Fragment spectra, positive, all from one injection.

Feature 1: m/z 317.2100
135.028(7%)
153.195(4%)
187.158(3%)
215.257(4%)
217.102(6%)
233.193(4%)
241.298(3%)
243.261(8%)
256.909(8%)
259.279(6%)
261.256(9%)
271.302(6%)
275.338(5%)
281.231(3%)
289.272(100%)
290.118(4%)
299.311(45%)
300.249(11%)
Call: Ion formula C20H29O3+; adduct and structure open. A better scan would help confirm this. Some main peaks are unassigned, so the spectrum may be mixed. RT = 14.2 min

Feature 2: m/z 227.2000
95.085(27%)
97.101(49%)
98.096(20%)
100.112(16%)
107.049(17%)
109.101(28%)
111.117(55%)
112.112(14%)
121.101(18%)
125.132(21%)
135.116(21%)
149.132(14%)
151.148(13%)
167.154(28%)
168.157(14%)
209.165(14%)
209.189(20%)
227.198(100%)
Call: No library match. No formula scored well. Precursor loses H2O to 209.189. Fragments with one fitting formula: 167.154 C10H19N2+, 111.117 C8H15+, 97.101 C7H13+. RT = 15.8 min

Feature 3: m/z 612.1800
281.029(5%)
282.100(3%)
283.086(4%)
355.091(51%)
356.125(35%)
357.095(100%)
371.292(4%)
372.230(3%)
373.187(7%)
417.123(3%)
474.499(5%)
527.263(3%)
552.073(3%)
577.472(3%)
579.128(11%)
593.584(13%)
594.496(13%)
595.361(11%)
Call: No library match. Tentative formulas, best first: C29H30N3O12+ (score 0.10, explains 60%). RT = 13.6 min

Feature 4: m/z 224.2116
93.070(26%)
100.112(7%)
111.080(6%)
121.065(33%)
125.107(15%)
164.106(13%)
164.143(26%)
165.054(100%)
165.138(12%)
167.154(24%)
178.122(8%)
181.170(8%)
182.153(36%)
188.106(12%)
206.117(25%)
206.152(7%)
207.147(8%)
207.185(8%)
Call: Tentative composition C13H26N3+. The call may need more than this one scan. RT = 14.5 min

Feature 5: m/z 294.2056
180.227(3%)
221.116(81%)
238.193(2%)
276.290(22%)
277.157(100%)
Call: Ion formula C17H28NO3+; adduct and structure open. A better scan would help confirm this. Some main peaks are unassigned, so the spectrum may be mixed. RT = 12.8 min

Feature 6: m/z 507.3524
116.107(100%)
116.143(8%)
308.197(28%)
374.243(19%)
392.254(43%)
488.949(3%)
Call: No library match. Tentative formulas, best first: C27H47N4O5+ (score 0.29, explains 88%). Fragments with one fitting formula: 116.143 C7H18N+, 116.107 C6H14NO+. RT = 11.6 min

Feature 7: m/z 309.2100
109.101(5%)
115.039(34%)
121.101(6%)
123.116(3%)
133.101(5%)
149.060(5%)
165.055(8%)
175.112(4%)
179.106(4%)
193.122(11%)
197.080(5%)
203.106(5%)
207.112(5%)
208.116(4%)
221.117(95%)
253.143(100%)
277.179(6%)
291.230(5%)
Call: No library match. No formula scored well. Fragments with one fitting formula: 121.101 C9H13+, 109.101 C8H13+. RT = 12.3 min

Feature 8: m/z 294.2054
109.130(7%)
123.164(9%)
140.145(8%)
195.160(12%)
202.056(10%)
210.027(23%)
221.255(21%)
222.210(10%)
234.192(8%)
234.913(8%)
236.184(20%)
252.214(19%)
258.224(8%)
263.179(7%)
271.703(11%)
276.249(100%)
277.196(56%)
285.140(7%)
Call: Tentative composition C17H28NO3+. Some main peaks are unassigned, so the spectrum may be mixed. RT = 11.7 min

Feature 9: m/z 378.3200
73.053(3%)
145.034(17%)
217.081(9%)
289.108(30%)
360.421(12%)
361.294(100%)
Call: Tentative composition C20H44NO5+. RT = 13.1 min

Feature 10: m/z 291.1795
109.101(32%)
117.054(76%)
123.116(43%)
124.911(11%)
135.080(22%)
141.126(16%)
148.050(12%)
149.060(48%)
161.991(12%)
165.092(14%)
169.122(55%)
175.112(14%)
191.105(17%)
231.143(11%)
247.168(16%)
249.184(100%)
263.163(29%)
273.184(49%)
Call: Tentative composition C14H27O6+. This ion alone may not settle the call. RT = 13.0 min

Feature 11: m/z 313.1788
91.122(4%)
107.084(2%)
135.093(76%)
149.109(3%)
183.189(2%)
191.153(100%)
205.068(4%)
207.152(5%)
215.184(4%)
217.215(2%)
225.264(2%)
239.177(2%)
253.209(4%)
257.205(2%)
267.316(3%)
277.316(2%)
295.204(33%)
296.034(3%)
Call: Ion formula C20H25O3+; adduct and structure open. A better scan would help confirm this. Some main peaks are unassigned, so the spectrum may be mixed. RT = 15.2 min

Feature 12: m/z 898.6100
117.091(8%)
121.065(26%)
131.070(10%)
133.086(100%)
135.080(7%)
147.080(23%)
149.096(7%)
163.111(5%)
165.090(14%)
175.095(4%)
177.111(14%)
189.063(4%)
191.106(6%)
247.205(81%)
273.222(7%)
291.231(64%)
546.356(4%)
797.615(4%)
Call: Tentatively CCCCCCCCCc1ccc(OCCOCCOCCOCCOCCOCCOCCOCCOCCOCCOCCOCCOCCOCCOCCO)cc1 or a related isomer (C45H84O16, [M+NH4]+). RT = 15.9 min.
Possible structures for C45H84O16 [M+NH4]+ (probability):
  17% CCCCCCCCCc1ccc(OCCOCCOCCOCCOCCOCCOCCOCCOCCOCCOCCOCCOCCOCCOCCO)cc1
  4% CCCCCC(C)(CC)c1ccc(OCCOCCOCCOCCOCCOCCOCCOCCOCCOCCOCCOCCOCCOCCOCCO)cc1
  79% other

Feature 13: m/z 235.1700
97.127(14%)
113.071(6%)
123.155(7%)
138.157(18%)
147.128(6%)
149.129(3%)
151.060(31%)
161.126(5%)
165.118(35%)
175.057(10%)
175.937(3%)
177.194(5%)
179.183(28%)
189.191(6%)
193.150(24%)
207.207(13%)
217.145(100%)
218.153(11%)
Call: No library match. No formula scored well. RT = 14.9 min

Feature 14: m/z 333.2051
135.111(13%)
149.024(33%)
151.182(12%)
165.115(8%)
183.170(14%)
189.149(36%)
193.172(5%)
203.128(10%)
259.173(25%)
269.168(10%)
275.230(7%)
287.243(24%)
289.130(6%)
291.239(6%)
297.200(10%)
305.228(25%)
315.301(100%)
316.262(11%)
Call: Tentative composition C20H29O4+. Some main peaks are unassigned, so the spectrum may be mixed. RT = 14.8 min

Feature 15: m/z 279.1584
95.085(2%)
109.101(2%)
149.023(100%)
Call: Likely formula C16H22O4 ([M+H]+, ion C16H23O4+). Class: Benzene and substituted derivatives. RT = 14.5 min.
Possible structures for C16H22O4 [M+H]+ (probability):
  30% Dibutyl phthalate, CCCCOC(=O)c1ccccc1C(=O)OCCCC
  7% Diisobutyl phthalate, CC(C)COC(=O)c1ccccc1C(=O)OCC(C)C
  5% MEHP, CCCCC(CC)COC(=O)c1ccccc1C(=O)O
  58% other

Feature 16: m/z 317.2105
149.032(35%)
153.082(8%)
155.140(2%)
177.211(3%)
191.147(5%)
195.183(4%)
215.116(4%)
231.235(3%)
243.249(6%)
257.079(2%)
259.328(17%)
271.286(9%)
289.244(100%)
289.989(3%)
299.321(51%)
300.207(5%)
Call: Ion formula C20H29O3+; adduct and structure open. A better scan would help confirm this. Some main peaks are unassigned, so the spectrum may be mixed. RT = 13.1 min

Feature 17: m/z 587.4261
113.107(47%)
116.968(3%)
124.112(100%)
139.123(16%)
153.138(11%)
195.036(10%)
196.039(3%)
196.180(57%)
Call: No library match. No formula scored well. Fragments with one fitting formula: 139.123 C8H15N2+, 124.112 C8H14N+, 113.107 C6H13N2+. RT = 11.3 min

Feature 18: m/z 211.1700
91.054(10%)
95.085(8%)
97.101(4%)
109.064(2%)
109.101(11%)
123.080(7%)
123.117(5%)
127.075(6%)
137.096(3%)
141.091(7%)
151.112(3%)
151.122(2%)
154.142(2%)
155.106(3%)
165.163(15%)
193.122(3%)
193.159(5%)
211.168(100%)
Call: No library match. No formula scored well. Fragments with one fitting formula: 165.163 C12H21+, 109.101 C8H13+, 95.085 C7H11+. RT = 11.8 min

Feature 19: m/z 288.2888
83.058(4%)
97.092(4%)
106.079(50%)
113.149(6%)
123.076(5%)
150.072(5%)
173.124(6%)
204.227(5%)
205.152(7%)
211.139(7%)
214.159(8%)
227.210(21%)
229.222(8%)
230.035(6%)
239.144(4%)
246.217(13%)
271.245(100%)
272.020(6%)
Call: Tentative composition C17H38NO2+. Some main peaks are unassigned, so the spectrum may be mixed. RT = 15.4 min

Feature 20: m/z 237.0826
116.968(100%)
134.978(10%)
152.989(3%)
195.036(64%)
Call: Likely calcium adduct ion: CaC8H21O3S+. RT = 11.5 min

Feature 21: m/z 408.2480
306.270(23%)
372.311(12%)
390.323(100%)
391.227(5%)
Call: Tentative composition C21H34N3O5+. A better scan would help confirm this. Some main peaks are unassigned, so the spectrum may be mixed. RT = 15.1 min

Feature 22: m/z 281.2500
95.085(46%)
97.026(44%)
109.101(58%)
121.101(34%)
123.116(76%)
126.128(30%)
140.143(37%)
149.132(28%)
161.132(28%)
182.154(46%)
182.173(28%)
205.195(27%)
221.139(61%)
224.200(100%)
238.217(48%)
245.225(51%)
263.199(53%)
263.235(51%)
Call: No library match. No formula scored well. RT = 14.4 min

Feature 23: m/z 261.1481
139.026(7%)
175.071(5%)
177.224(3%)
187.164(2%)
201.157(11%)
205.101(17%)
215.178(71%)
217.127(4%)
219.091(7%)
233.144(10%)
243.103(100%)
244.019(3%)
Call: Ion formula C16H21O3+; adduct and structure open. A better scan would help confirm this. Some main peaks are unassigned, so the spectrum may be mixed. RT = 10.7 min

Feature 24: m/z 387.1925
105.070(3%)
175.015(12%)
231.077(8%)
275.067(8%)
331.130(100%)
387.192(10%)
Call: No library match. Tentative formulas, best first: C19H32O6P+ (score 0.14, explains 100%). RT = 10.6 min

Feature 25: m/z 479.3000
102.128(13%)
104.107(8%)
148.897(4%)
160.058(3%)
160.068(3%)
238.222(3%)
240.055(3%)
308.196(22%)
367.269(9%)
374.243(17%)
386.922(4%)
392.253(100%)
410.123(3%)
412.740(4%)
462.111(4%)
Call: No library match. No formula scored well. Fragments with one fitting formula: 104.107 C5H14NO+, 102.128 C6H16N+. RT = 12.0 min

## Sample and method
Organism or sample type: Homo sapiens
Mass spectrometer: LTQ Orbitrap Velos
Treatment: icMERS-CoV infection
Time: 0 h
Material: primary human airway epithelial cells
Method: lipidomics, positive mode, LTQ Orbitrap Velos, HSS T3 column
Extract: MPLEx chloroform/methanol, organic phase
Data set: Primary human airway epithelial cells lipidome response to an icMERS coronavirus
